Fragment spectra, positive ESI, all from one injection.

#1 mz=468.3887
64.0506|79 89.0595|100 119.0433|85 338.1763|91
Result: Best ion formula, uncertain: C24H54NO7+. Observed at 194 s. Collision energy 50.

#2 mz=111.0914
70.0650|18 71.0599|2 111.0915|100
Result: The ion is C6H11N2+. A better scan would help confirm this. Observed at 194 s. Collision energy 50.
Peak formulas, by exact mass: 70.0650 C4H8N+ | 71.0599 C3H7N2+ | 111.0915 precursor

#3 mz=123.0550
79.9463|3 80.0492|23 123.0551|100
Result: Likely Nicotinamide, NC(=O)c1cccnc1 (C6H6N2O, [M+H]+). Likely class: Pyridines and derivatives. A better scan would help confirm this. Observed at 196 s. Collision energy 50.
Peak formulas, by exact mass: 80.0492 C5H6N+ | 123.0551 precursor
Chance of each structure for C6H6N2O [M+H]+: 0.83 Nicotinamide, NC(=O)c1cccnc1 | 0.07 Isonicotinamide, NC(=O)c1ccncc1 | 0.10 not listed

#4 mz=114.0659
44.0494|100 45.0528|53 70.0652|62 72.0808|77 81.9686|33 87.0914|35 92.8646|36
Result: Likely formula C4H7N3O ([M+H]+, ion C4H8N3O+). Much of the strong signal is not assigned to this ion. Observed at 194 s. Collision energy 50.

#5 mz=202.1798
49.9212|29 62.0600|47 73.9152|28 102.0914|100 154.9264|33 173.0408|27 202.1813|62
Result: Likely 4-Hydroxy-1-(2-hydroxyethyl)-2,2,6,6-tetramethylpiperidine, CC1(C)CC(O)CC(C)(C)N1CCO (C11H23NO2, [M+H]+). Observed at 195 s. Collision energy 50.
Peak formulas, by exact mass: 62.0600 C2H8NO+ | 102.0914 C5H12NO+ | 202.1813 precursor
Chance of each structure for C11H23NO2 [M+H]+: 0.76 4-Hydroxy-1-(2-hydroxyethyl)-2,2,6,6-tetramethylpiperidine, CC1(C)CC(O)CC(C)(C)N1CCO | 0.24 not listed

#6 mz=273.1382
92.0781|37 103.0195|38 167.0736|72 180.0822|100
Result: The ion is C19H17N2+. A better scan would help confirm this. Observed at 195 s. Collision energy 50.

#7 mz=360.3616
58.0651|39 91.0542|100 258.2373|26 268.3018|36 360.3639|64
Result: [M]+ of C25H46N; a weak lead is Cetalkonium, CCCCCCCCCCCCCCCC[N+](C)(C)Cc1ccccc1 or something close to it. Likely class: Benzene and substituted derivatives. Observed at 196 s. Collision energy 50.
Peak formulas, by exact mass: 58.0651 C3H8N+ | 91.0542 C7H7+ | 360.3639 precursor
Chance of each structure for C25H46N [M]+: 0.56 Cetalkonium, CCCCCCCCCCCCCCCC[N+](C)(C)Cc1ccccc1 | 0.44 not listed

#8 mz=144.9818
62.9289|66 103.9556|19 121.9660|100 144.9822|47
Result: Likely inorganic or metal-containing ion. A better scan would help confirm this. Observed at 195 s. Collision energy 50.

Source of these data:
Source: Homo sapiens (uninfected)
MS platform: Thermo Orbitrap Exploris 240
This injection: time: 8 h; material: red blood cells; health: uninfected; dose: 41 µM; chromatography: HILIC; Atlantis Premier BEH Z-HILIC (100 x 2.1mm, 1.7um)
Data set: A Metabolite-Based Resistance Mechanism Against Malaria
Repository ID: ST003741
